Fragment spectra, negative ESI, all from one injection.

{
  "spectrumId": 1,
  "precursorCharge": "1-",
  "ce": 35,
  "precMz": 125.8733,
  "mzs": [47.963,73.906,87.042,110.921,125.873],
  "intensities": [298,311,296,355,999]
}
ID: Reads as inorganic or metal-containing ion. RT = 1.3 min

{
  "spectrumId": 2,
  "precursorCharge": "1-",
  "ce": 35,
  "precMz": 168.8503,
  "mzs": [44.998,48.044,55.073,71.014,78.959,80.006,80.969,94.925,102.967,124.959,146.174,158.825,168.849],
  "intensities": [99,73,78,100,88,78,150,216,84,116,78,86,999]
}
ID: Reads as inorganic or metal-containing ion. RT = 1.3 min

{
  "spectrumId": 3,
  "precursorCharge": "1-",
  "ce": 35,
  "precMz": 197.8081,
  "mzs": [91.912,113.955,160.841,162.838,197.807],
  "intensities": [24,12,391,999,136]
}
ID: Reads as inorganic or metal-containing ion. RT = 1.3 min

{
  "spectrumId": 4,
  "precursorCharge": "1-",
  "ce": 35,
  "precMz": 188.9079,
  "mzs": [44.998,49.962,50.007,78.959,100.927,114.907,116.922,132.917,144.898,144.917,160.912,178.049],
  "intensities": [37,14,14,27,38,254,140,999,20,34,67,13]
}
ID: Reads as inorganic or metal-containing ion. RT = 1.3 min

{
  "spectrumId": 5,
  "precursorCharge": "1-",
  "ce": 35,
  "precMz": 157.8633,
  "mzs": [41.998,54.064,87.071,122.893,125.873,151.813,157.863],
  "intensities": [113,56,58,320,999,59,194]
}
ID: Reads as inorganic or metal-containing ion. This scan alone may not settle the call. RT = 1.3 min

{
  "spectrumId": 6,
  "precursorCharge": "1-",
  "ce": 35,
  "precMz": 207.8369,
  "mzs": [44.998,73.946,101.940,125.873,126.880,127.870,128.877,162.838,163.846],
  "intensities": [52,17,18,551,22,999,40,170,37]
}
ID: Reads as inorganic or metal-containing ion. RT = 1.3 min

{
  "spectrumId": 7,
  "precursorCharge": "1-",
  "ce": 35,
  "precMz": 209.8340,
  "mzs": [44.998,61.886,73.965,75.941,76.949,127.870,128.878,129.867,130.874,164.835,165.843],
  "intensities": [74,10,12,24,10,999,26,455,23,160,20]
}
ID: Reads as inorganic or metal-containing ion. RT = 1.3 min

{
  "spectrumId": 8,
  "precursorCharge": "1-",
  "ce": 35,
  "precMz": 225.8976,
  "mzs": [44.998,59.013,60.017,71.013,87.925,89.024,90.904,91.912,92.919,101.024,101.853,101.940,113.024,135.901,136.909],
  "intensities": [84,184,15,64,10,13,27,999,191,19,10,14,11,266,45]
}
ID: Reads as inorganic or metal-containing ion. RT = 1.3 min

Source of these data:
Organism: Homo sapiens
Instrument: Thermo Orbitrap Fusion Lumos Tribrid
Method: reversed-phase negative
Treatment: CD19 CAR T cell therapy
Time: day 28 after CAR T infusion
Material: bone marrow serum
Clinical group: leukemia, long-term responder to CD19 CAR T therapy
Sample: sample source: Bone marrow serum
Data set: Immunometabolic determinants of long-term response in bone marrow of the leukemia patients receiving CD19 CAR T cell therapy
